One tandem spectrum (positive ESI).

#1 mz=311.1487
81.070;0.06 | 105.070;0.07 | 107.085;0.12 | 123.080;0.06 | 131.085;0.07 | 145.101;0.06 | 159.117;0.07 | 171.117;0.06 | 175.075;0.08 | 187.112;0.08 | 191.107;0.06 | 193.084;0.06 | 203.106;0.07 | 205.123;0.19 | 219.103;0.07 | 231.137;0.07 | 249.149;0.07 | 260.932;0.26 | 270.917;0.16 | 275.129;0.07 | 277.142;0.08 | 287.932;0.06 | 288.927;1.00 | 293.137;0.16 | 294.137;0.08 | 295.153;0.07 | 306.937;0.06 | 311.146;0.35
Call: Ion formula probably C16H23O6+. Much of the strong signal is not assigned to this ion. Retention time: 5.6 min.

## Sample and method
Source given for the study: environmental samples
Mass spectrometer: Q Exactive
Preparation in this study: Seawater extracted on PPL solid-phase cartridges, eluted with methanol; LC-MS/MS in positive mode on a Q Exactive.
This injection: material: seawater dissolved organic matter; method: positive mode; extract: PPL solid-phase extraction
Dataset: Marine DOM Hawaii K-Bay Survey
